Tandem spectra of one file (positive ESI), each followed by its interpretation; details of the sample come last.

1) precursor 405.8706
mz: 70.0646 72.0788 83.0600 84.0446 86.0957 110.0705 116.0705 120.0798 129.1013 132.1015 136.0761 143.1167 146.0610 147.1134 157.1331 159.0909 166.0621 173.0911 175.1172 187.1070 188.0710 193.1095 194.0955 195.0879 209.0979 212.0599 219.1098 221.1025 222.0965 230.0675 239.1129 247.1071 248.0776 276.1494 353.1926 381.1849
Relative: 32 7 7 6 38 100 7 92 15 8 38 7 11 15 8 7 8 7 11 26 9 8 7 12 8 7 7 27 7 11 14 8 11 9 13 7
Fragments with one fitting formula: 159.0909 C10H11N2+, 157.1331 C8H17N2O+, 132.1015 C6H14NO2+, 120.0798 C8H10N+, 116.0705 C5H10NO2+, 86.0957 C5H12N+, 84.0446 C4H6NO+, 83.0600 C4H7N2+, 70.0646 C4H8N+. Often a marker: 120.0798 (phenylalanine immonium), 86.0957 (leucine or isoleucine immonium), 70.0646 (proline immonium); isomers are possible. Eluted at 3.0 min.

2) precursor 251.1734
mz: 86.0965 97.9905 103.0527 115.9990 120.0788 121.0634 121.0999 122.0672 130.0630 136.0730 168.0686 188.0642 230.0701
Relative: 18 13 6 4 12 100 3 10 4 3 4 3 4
label: [C5H12N+] - [C8H7+] - - [C8H9O+] - - - - - - -
Ion C14H23N2O2+, likely [M+H]+ of C14H22N2O2; structure open. (p = 0.89). Eluted at 3.0 min.

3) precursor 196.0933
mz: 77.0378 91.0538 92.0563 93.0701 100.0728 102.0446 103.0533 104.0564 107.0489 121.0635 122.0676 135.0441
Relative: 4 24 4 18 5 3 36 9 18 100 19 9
No annotation. Eluted at 3.0 min.

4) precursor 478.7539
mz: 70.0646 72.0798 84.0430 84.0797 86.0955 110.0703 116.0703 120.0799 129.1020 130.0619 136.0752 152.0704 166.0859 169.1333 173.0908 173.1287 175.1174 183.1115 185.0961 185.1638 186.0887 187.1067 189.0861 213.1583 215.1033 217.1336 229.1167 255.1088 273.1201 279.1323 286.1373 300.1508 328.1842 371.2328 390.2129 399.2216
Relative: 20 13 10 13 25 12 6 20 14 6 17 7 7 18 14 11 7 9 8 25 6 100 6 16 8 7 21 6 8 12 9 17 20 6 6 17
Fragments with one fitting formula: 173.0908 C7H13N2O3+, 169.1333 C9H17N2O+, 152.0704 C8H10NO2+, 136.0752 C8H10NO+, 129.1020 C6H13N2O+, 120.0799 C8H10N+, 116.0703 C5H10NO2+, 110.0703 C5H8N3+, 86.0955 C5H12N+, 84.0797 C5H10N+, 72.0798 C4H10N+, 70.0646 C4H8N+. Often a marker: 136.0752 (tyrosine immonium), 120.0799 (phenylalanine immonium), 86.0955 (leucine or isoleucine immonium); isomers are possible. Eluted at 3.1 min.

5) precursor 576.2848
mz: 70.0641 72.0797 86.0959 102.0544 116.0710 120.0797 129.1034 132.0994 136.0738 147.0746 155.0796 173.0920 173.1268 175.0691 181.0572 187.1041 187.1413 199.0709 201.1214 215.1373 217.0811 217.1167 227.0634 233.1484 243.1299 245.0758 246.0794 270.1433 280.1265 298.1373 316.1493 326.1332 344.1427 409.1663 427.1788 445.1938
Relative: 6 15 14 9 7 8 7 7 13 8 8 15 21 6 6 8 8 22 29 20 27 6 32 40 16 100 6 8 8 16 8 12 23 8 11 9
Fragments with one fitting formula: 147.0746 C5H11N2O3+, 120.0797 C8H10N+, 102.0544 C4H8NO2+, 86.0959 C5H12N+, 72.0797 C4H10N+, 70.0641 C4H8N+. Eluted at 3.1 min.

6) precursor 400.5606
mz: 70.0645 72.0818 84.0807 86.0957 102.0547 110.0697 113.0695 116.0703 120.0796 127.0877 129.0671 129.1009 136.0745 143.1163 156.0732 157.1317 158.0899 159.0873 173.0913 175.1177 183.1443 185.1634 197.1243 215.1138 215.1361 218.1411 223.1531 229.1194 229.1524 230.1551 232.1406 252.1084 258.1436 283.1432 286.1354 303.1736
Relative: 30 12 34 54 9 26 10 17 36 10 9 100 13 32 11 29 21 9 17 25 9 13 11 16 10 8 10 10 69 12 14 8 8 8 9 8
Fragments with one fitting formula: 120.0796 C8H10N+, 116.0703 C5H10NO2+, 113.0695 C5H9N2O+, 102.0547 C4H8NO2+, 86.0957 C5H12N+, 84.0807 C5H10N+, 70.0645 C4H8N+. Often a marker: 120.0796 (phenylalanine immonium), 86.0957 (leucine or isoleucine immonium), 84.0807 (lysine or pipecolate immonium); isomers are possible. Eluted at 3.1 min.

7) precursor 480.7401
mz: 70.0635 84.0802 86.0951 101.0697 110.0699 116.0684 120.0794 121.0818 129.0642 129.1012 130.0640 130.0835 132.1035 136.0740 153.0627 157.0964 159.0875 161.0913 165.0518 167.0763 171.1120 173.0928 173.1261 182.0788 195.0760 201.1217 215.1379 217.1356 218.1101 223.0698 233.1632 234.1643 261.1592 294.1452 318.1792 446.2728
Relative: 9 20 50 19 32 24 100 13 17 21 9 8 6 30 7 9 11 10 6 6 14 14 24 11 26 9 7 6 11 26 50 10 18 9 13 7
Fragments with one fitting formula: 130.0640 C9H8N+, 120.0794 C8H10N+, 110.0699 C5H8N3+, 101.0697 C4H9N2O+, 86.0951 C5H12N+, 84.0802 C5H10N+. Often a marker: 120.0794 (phenylalanine immonium), 110.0699 (histidine immonium), 86.0951 (leucine or isoleucine immonium); isomers are possible. Eluted at 3.1 min.

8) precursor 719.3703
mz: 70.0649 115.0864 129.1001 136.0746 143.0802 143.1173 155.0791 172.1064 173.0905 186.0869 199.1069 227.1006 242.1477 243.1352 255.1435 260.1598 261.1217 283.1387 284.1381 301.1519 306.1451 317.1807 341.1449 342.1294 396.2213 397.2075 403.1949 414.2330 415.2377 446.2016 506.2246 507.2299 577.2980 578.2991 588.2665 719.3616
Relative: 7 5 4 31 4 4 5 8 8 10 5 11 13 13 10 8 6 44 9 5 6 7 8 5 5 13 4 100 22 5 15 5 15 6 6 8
Fragments with one fitting formula: 173.0905 C7H13N2O3+, 172.1064 C7H14N3O2+, 115.0864 C5H11N2O+, 70.0649 C4H8N+. Eluted at 3.2 min.

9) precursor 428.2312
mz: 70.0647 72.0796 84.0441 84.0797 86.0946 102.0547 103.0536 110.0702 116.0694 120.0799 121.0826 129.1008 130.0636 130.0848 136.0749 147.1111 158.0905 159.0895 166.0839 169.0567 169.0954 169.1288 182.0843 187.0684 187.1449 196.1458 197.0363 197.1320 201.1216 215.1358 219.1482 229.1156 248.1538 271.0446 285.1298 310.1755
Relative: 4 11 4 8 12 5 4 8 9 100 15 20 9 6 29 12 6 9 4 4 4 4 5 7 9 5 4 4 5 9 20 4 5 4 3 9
Fragments with one fitting formula: 147.1111 C6H15N2O2+, 130.0636 C9H8N+, 120.0799 C8H10N+, 116.0694 C5H10NO2+, 110.0702 C5H8N3+, 102.0547 C4H8NO2+, 84.0797 C5H10N+, 72.0796 C4H10N+. Often a marker: 120.0799 (phenylalanine immonium); isomers are possible. Eluted at 3.2 min.

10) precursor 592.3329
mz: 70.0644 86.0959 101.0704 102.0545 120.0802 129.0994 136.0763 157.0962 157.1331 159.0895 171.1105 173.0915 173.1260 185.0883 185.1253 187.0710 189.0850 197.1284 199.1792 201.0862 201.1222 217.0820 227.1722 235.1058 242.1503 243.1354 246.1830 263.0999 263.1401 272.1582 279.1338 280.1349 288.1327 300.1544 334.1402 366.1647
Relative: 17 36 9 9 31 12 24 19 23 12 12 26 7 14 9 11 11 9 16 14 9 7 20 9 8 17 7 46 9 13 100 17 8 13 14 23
label: [C4H8N+] [C5H12N+] [C4H9N2O+] [C4H8NO2+] [C8H10N+] - - [C7H13N2O2+] [C8H17N2O+] - - [C7H13N2O3+] - - - [C7H11N2O4+] [C7H13N2O4+] [C10H17N2O2+] [C11H23N2O+] [C8H13N2O4+] [C9H17N2O3+] [C8H13N2O5+] - [C12H15N2O3+] - - [C16H24NO+] - - [C12H22N3O4+] [C14H19N2O4+] - [C15H18N3O3+] [C13H22N3O5+] [C18H22O6+•] [C17H24N3O6+]
Ion C29H46N5O8+, likely [M+H]+ of C29H45N5O8; structure open. Class: Polypeptides. This scan alone may not settle the call. (p = 0.85). Eluted at 3.4 min.

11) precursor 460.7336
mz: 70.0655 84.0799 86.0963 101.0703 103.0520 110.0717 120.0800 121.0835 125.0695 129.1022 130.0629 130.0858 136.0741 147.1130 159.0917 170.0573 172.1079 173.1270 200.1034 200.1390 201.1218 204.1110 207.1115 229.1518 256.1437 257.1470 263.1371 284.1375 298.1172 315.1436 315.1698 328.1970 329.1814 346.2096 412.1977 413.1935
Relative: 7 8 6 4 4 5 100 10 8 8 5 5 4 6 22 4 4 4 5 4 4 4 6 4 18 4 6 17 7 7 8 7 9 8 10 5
Fragments with one fitting formula: 130.0858 C6H12NO2+, 129.1022 C6H13N2O+, 120.0800 C8H10N+, 86.0963 C5H12N+, 84.0799 C5H10N+, 70.0655 C4H8N+. Often a marker: 120.0800 (phenylalanine immonium); isomers are possible. Eluted at 3.4 min.

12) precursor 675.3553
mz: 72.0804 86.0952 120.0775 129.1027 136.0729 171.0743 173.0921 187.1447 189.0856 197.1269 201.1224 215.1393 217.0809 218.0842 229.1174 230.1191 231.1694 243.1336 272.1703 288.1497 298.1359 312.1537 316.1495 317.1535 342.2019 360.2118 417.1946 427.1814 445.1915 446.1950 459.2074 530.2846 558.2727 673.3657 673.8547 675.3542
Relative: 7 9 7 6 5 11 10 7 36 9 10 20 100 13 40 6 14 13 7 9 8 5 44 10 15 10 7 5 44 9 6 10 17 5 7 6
Fragments with one fitting formula: 86.0952 C5H12N+, 72.0804 C4H10N+. Eluted at 3.4 min.

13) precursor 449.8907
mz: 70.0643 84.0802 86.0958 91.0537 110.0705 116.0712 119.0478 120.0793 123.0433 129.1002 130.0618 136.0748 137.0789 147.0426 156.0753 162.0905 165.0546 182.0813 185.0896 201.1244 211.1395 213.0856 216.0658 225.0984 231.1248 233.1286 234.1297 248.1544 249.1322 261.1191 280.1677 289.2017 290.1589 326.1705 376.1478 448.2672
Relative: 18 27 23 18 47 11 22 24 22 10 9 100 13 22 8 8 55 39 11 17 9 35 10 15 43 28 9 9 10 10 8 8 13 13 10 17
Fragments with one fitting formula: 156.0753 C6H10N3O2+, 120.0793 C8H10N+, 91.0537 C7H7+, 86.0958 C5H12N+, 84.0802 C5H10N+, 70.0643 C4H8N+. Often a marker: 120.0793 (phenylalanine immonium), 91.0537 (benzyl or tropylium), 86.0958 (leucine or isoleucine immonium); isomers are possible. Eluted at 3.5 min.

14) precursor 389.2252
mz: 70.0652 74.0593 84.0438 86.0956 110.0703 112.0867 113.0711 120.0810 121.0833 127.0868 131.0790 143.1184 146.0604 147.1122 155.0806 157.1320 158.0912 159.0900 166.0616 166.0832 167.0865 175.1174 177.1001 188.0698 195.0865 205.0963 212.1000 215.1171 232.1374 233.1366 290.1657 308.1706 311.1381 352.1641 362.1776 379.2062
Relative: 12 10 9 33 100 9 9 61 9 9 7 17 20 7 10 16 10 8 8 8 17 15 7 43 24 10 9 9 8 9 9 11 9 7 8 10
Fragments with one fitting formula: 159.0900 C10H11N2+, 158.0912 C6H12N3O2+, 127.0868 C6H11N2O+, 120.0810 C8H10N+, 113.0711 C5H9N2O+, 110.0703 C5H8N3+, 86.0956 C5H12N+, 84.0438 C4H6NO+, 74.0593 C3H8NO+, 70.0652 C4H8N+. Often a marker: 120.0810 (phenylalanine immonium), 110.0703 (histidine immonium), 86.0956 (leucine or isoleucine immonium); isomers are possible. Eluted at 3.5 min.

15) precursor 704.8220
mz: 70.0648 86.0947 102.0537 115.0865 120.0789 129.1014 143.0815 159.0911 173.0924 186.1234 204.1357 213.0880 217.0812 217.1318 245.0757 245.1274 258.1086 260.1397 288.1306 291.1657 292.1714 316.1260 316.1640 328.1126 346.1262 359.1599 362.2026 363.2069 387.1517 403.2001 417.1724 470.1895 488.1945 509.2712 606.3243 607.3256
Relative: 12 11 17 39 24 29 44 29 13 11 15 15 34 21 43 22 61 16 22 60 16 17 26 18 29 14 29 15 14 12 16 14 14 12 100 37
Fragments with one fitting formula: 115.0865 C5H11N2O+, 102.0537 C4H8NO2+, 70.0648 C4H8N+. Eluted at 3.5 min.

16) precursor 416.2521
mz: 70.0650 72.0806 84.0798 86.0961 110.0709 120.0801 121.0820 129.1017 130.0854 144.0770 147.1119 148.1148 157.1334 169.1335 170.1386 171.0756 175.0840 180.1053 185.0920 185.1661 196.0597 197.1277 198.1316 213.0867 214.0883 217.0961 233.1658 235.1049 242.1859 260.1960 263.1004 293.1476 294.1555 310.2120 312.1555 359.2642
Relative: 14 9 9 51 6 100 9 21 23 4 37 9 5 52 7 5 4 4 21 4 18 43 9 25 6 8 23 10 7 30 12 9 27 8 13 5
Fragments with one fitting formula: 169.1335 C9H17N2O+, 147.1119 C6H15N2O2+, 129.1017 C6H13N2O+, 120.0801 C8H10N+, 86.0961 C5H12N+, 84.0798 C5H10N+, 72.0806 C4H10N+, 70.0650 C4H8N+. Often a marker: 120.0801 (phenylalanine immonium), 86.0961 (leucine or isoleucine immonium); isomers are possible. Eluted at 3.5 min.

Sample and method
Sample origin: Acinonyx jubatus
Mass spectrometer: maXis
Time: DAY 46
Method: C18 positive ESI maXis
Material: feces
Health: healthy
Dataset: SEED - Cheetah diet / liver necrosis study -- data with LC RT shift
